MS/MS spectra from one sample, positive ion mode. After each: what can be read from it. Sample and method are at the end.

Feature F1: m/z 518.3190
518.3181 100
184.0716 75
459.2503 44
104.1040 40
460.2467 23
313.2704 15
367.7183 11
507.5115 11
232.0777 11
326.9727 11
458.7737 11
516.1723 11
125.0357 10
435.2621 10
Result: Ion formula probably C24H50NNaO7P+. RT = 8.5 min

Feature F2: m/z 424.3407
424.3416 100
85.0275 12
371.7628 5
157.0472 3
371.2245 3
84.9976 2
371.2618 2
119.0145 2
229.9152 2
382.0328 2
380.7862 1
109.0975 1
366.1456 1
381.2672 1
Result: Ion formula probably C25H46NO4+. RT = 8.5 min

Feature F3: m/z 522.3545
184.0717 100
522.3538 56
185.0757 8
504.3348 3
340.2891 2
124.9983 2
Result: Ion formula C26H53NO7P+; adduct and structure open. Class: Glycerophospholipids. This scan alone may not settle the call. RT = 8.5 min.
Annotated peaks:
- m/z 184.0717 C5H15NO4P+
- m/z 522.3538 C26H53NO7P+ (precursor)

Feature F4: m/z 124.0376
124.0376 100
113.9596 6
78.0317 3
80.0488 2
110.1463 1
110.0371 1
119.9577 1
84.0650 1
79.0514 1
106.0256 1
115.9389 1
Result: Precursor loses H2O to 106.0256, CH2O2 to 78.0317. RT = 8.5 min

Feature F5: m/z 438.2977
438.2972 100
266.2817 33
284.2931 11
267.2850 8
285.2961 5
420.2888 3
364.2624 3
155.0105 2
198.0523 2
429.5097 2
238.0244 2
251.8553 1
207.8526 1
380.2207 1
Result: Tentatively the lipid LPE O-16:1 (C21H44NO6P, [M+H]+). This scan alone may not settle the call. RT = 8.6 min.
Annotated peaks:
- m/z 155.0105 C3H8O5P+
- m/z 198.0523 C5H13NO5P+
- m/z 266.2817 C18H36N+
- m/z 284.2931 C18H38NO+
- m/z 438.2972 C21H45NO6P+ (precursor)

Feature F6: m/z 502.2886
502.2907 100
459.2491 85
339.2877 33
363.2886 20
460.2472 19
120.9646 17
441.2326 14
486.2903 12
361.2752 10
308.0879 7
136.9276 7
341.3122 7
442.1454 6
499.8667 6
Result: Tentatively the lipid LPE 18:1 (C23H46NO7P, [M+Na]+). RT = 8.6 min.
Annotated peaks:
- m/z 459.2491 C21H41NaO7P+ loss of C2H5N
- m/z 502.2907 C23H46NNaO7P+ (precursor)

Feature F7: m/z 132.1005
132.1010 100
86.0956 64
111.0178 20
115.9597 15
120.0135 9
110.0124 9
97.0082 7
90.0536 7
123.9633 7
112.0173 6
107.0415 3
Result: Precursor loses C3H6 to 90.0536, CH2O2 to 86.0956. RT = 8.6 min

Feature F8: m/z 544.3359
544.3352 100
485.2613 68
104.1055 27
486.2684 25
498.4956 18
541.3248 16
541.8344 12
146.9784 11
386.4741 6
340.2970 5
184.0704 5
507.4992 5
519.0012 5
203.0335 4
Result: C26H52NNaO7P+; most likely C26H52NO7P as [M+Na]+. No structure assigned. RT = 8.6 min.
Annotated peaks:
- m/z 104.1055 C5H14NO+
- m/z 485.2613 C23H43NaO7P+ loss of C3H9N
- m/z 544.3352 C26H52NNaO7P+ (precursor)

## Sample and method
Organism: Mus musculus
Instrument: Bruker impact HD (Q-TOF)
Time: embryonic day 15.5
Dataset: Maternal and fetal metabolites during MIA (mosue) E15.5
